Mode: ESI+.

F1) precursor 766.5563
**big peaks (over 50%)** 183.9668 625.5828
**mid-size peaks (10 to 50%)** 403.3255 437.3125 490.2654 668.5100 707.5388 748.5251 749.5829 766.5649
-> Ion formula probably C40H81NO10P+. This scan alone may not settle the call. Retention 47.2 min.

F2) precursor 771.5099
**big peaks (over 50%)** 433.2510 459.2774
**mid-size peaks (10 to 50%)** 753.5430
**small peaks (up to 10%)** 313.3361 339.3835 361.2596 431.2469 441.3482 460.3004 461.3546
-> Ion formula probably C40H77NaO10P+. This scan alone may not settle the call. Much of the strong signal is not assigned to this ion. Retention 47.3 min.

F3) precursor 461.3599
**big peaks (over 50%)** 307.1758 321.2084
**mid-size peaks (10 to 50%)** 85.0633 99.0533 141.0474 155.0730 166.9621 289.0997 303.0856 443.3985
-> Ion formula C29H49O4+; adduct and structure open. This scan alone may not settle the call. Much of the strong signal is not assigned to this ion. Retention 47.3 min.

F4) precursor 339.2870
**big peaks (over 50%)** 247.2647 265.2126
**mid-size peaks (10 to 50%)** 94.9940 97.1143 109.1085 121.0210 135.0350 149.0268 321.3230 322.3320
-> Ion formula C21H39O3+; adduct and structure open. This scan alone may not settle the call. Much of the strong signal is not assigned to this ion. Retention 47.3 min.

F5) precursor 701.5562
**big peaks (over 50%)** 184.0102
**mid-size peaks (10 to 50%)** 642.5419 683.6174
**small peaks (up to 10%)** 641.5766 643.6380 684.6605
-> Ion formula probably C39H78N2O6P+. This scan alone may not settle the call. Retention 47.4 min.

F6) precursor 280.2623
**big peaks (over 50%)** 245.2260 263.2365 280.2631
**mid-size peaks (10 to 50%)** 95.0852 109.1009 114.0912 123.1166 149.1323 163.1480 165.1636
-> Probably FA 18:2 amide, C18H33NO, as [M+H]+. Retention 47.4 min.
Peak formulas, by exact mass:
m/z 95.0852 C7H11+ loss of C11H23NO
m/z 109.1009 C8H13+ loss of C10H21NO
m/z 114.0912 C6H12NO+ loss of C12H22
m/z 123.1166 C9H15+ loss of C9H19NO
m/z 149.1323 C11H17+ loss of C7H17NO
m/z 163.1480 C12H19+ loss of C6H15NO
m/z 165.1636 C12H21+ loss of C6H13NO
m/z 245.2260 C18H29+ loss of H2O + NH3
m/z 263.2365 C18H31O+ loss of NH3
m/z 280.2631 C18H34NO+ (precursor)

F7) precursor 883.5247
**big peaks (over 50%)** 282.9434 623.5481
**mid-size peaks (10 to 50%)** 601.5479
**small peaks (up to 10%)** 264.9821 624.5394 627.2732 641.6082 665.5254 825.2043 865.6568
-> Likely formula C45H81O13P ([M+Na]+, ion C45H81NaO13P+). Class: Glycerophospholipids. This scan alone may not settle the call. Retention 47.5 min.
Peak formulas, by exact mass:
m/z 623.5481 C37H77NaO3P+

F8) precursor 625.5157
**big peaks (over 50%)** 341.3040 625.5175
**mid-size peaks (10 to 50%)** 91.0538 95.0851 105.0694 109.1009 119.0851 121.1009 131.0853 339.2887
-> Ion formula probably C41H69O4+. Retention 47.5 min.
Peak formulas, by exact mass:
m/z 91.0538 C7H7+
m/z 95.0851 C7H11+
m/z 105.0694 C8H9+
m/z 109.1009 C8H13+
m/z 119.0851 C9H11+
m/z 121.1009 C9H13+
m/z 131.0853 C10H11+
m/z 339.2887 C21H39O3+
m/z 341.3040 C21H41O3+
m/z 625.5175 C41H69O4+ (precursor)

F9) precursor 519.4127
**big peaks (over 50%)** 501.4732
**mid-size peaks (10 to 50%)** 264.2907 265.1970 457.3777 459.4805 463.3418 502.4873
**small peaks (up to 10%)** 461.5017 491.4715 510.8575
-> Ion formula probably C31H55N2O4+. This scan alone may not settle the call. Retention 47.5 min.

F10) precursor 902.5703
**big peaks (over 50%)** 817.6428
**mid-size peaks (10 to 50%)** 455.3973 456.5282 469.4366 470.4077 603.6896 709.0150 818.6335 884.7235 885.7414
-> Ion formula probably C47H85NO13P+. Retention 47.6 min.

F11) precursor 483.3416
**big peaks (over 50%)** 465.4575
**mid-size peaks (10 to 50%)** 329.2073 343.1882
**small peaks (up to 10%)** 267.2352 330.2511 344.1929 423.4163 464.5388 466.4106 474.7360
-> Ion formula C29H48NaO4+; adduct and structure open. This scan alone may not settle the call. Retention 47.6 min.

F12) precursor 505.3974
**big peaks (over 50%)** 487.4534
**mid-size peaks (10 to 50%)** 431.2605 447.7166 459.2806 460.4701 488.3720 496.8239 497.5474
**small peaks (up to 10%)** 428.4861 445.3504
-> Ion formula probably C30H53N2O4+. Retention 47.8 min.

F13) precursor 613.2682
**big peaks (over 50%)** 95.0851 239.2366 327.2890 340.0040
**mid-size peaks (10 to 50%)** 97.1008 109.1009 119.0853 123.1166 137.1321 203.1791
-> By mass alone: 137.1321 C10H17+, 123.1166 C9H15+, 119.0853 C9H11+, 109.1009 C8H13+, 97.1008 C7H13+, 95.0851 C7H11+. Ranked ion formulas (unconfirmed): C27H41N4O12+, score 0.10. Retention 47.8 min.

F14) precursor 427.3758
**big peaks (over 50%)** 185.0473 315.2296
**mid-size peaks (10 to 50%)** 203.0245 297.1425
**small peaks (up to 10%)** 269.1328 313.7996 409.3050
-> Ion formula C26H51O4+; adduct and structure open. This scan alone may not settle the call. Much of the strong signal is not assigned to this ion. Retention 47.8 min.

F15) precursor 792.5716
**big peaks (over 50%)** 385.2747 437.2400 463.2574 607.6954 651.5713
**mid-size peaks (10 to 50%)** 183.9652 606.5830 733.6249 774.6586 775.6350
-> Ion formula probably C42H83NO10P+. This scan alone may not settle the call. Retention 47.9 min.

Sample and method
Organism: Homo sapiens
Instrument: LTQ Orbitrap Velos
Study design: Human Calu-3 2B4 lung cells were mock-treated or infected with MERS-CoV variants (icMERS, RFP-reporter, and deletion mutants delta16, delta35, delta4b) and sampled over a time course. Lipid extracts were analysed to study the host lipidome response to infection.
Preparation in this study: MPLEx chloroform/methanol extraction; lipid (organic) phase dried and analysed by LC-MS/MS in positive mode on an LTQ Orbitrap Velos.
Method: lipidomics, positive mode
Time: 3 hours
Treatment: mock infection
Material: Calu-3 2B4 cells
Study: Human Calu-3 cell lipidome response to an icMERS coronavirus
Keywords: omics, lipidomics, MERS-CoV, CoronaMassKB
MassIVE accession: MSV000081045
